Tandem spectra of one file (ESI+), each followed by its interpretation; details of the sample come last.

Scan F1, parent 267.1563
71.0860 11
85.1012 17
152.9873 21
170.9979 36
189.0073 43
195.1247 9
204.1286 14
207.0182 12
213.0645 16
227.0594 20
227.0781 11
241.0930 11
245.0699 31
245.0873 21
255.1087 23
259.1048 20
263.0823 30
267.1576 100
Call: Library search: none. No confident formula. By mass alone: 85.1012 C6H13+, 71.0860 C5H11+. Retention time: 24.1 min.

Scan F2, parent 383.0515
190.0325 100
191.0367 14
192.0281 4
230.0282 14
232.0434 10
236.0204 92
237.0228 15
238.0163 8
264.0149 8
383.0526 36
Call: C19H15N2O3S2+; most likely C19H14N2O3S2 as [M+H]+. No structure assigned. Confidence 0.86. Retention time: 24.2 min.
Peaks:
m/z 190.0325 C10H8NOS+
m/z 230.0282 C12H8NO2S+
m/z 232.0434 C12H10NO2S+
m/z 236.0204 C11H10NOS2+
m/z 264.0149 C12H10NO2S2+
Chance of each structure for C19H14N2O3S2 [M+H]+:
0.08 O=C1N=C(c2ccccc2O)SC1Cc1csc(-c2ccccc2O)n1 (in silico)
0.03 O=C1N=C(c2ccc(O)cc2)SC1Cc1csc(-c2ccc(O)cc2)n1 (in silico)
0.89 something else

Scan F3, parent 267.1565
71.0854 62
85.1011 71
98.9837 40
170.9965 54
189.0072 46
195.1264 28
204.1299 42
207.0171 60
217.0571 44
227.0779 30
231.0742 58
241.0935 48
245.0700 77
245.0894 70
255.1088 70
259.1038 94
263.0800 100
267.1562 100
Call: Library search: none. No confident formula. By mass alone: 85.1011 C6H13+, 71.0854 C5H11+. Retention time: 24.0 min.

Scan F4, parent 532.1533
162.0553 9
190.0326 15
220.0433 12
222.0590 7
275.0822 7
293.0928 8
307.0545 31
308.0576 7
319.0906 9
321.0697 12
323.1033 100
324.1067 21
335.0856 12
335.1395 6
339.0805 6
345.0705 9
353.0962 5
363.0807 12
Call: C28H26N3O6S+; most likely C28H25N3O6S as [M+H]+. No structure assigned. Likely class: Benzene and substituted derivatives. Confidence 0.81. Retention time: 23.9 min.
Peaks:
m/z 162.0553 C9H8NO2+
m/z 190.0326 C10H8NOS+
m/z 220.0433 C11H10NO2S+
m/z 222.0590 C11H12NO2S+
m/z 275.0822 C17H11N2O2+
m/z 293.0928 C17H13N2O3+
m/z 319.0906 C19H15N2OS+
m/z 323.1033 C18H15N2O4+
m/z 335.1395 C20H19N2O3+
m/z 345.0705 C20H13N2O2S+
m/z 363.0807 C20H15N2O3S+

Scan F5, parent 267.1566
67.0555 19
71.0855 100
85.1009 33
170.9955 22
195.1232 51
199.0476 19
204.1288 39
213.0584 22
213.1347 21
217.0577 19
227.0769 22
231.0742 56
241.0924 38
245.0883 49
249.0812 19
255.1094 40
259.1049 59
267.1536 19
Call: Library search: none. No confident formula. By mass alone: 85.1009 C6H13+, 71.0855 C5H11+. Retention time: 24.0 min.

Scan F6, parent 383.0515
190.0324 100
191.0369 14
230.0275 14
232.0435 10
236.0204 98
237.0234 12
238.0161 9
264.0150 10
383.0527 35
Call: C19H15N2O3S2+; most likely C19H14N2O3S2 as [M+H]+. No structure assigned. Confidence 0.87. Retention time: 24.1 min.
Peaks:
m/z 190.0324 C10H8NOS+
m/z 230.0275 C12H8NO2S+
m/z 232.0435 C12H10NO2S+
m/z 236.0204 C11H10NOS2+
m/z 264.0150 C12H10NO2S2+
m/z 383.0527 C19H15N2O3S2+ (precursor)
Chance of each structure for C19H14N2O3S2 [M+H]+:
0.08 O=C1N=C(c2ccccc2O)SC1Cc1csc(-c2ccccc2O)n1 (in silico)
0.03 O=C1N=C(c2ccc(O)cc2)SC1Cc1csc(-c2ccc(O)cc2)n1 (in silico)
0.89 something else

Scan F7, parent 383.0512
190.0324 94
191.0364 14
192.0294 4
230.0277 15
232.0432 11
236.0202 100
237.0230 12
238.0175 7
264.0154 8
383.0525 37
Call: C19H15N2O3S2+; most likely C19H14N2O3S2 as [M+H]+. No structure assigned. Confidence 0.87. Retention time: 24.1 min.
Peaks:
m/z 190.0324 C10H8NOS+
m/z 230.0277 C12H8NO2S+
m/z 232.0432 C12H10NO2S+
m/z 236.0202 C11H10NOS2+
m/z 264.0154 C12H10NO2S2+
m/z 383.0525 C19H15N2O3S2+ (precursor)
Chance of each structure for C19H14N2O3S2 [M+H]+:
0.08 O=C1N=C(c2ccccc2O)SC1Cc1csc(-c2ccccc2O)n1 (in silico)
0.03 O=C1N=C(c2ccc(O)cc2)SC1Cc1csc(-c2ccc(O)cc2)n1 (in silico)
0.89 something else

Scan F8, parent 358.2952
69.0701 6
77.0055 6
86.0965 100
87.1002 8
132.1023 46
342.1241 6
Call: Best ion formula, uncertain: C20H40NO4+. The call may need more than this one scan. Confidence 0.58. Retention time: 24.2 min.
Peaks:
m/z 69.0701 C5H9+
m/z 86.0965 C5H12N+
m/z 132.1023 C6H14NO2+

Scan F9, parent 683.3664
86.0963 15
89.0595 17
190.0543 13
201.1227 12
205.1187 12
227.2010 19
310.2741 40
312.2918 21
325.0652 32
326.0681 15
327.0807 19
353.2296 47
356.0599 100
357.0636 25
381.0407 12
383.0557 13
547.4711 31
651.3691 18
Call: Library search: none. No confident formula. By mass alone: 89.0595 C4H9O2+, 86.0963 C5H12N+. Often a marker: 89.0595 (polyethylene glycol unit), 86.0963 (leucine or isoleucine immonium); isomers are possible. Retention time: 24.2 min.

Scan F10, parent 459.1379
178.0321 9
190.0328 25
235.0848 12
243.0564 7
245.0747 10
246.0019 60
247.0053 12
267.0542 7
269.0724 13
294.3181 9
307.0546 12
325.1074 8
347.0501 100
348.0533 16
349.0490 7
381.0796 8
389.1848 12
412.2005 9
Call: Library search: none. No confident formula. Retention time: 24.2 min.

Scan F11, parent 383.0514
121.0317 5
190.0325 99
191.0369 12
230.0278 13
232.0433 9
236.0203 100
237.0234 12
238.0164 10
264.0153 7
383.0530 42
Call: C19H15N2O3S2+; most likely C19H14N2O3S2 as [M+H]+. No structure assigned. Confidence 0.86. Retention time: 24.1 min.
Peaks:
m/z 190.0325 C10H8NOS+
m/z 230.0278 C12H8NO2S+
m/z 232.0433 C12H10NO2S+
m/z 236.0203 C11H10NOS2+
m/z 264.0153 C12H10NO2S2+
Chance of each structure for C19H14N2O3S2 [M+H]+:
0.08 O=C1N=C(c2ccccc2O)SC1Cc1csc(-c2ccccc2O)n1 (in silico)
0.03 O=C1N=C(c2ccc(O)cc2)SC1Cc1csc(-c2ccc(O)cc2)n1 (in silico)
0.89 something else

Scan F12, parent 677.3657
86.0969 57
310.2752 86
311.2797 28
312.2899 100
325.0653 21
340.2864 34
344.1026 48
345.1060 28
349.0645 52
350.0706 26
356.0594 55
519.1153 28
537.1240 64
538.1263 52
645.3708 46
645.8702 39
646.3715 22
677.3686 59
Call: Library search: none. No confident formula. By mass alone: 86.0969 C5H12N+. Often a marker: 86.0969 (leucine or isoleucine immonium); isomers are possible. Retention time: 24.2 min.

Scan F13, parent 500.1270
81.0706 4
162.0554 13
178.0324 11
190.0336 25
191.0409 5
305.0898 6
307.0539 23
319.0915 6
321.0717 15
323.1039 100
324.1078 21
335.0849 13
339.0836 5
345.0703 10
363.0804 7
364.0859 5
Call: C27H22N3O5S+; most likely C27H21N3O5S as [M+H]+. No structure assigned. Confidence 0.80. Retention time: 23.9 min.
Peaks:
m/z 81.0706 C6H9+
m/z 162.0554 C9H8NO2+
m/z 178.0324 C9H8NOS+
m/z 319.0915 C19H15N2OS+
m/z 323.1039 C18H15N2O4+
m/z 335.0849 C19H15N2O2S+
m/z 339.0836 C23H15OS+
m/z 345.0703 C20H13N2O2S+
m/z 363.0804 C20H15N2O3S+

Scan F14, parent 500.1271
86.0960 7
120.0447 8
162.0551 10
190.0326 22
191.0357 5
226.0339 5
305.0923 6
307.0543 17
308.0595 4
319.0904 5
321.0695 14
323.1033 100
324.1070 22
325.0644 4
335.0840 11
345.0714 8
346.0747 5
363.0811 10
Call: C27H22N3O5S+; most likely C27H21N3O5S as [M+H]+. No structure assigned. Confidence 0.81. Retention time: 23.9 min.
Peaks:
m/z 120.0447 C7H6NO+
m/z 162.0551 C9H8NO2+
m/z 190.0326 C10H8NOS+
m/z 305.0923 C18H13N2O3+
m/z 319.0904 C19H15N2OS+
m/z 323.1033 C18H15N2O4+
m/z 346.0747 C17H16NO5S+
m/z 363.0811 C20H15N2O3S+

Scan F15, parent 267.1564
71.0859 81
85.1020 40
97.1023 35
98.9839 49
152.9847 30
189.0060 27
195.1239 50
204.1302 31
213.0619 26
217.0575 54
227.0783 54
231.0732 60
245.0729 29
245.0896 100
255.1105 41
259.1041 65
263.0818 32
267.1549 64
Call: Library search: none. No confident formula. By mass alone: 71.0859 C5H11+. Retention time: 24.0 min.

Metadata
Sample origin: Pseudomonas protegens
Mass spectrometer: maXis
Preparation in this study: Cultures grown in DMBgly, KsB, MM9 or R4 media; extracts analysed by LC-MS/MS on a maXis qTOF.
Study design: Paired omics dataset of Pseudomonas, Streptomyces and Nocardia strains grown in different media, with medium controls and blanks. Metabolites were profiled by LC-MS for molecular networking.
Medium: DMBgly
Strain: Pf5
Data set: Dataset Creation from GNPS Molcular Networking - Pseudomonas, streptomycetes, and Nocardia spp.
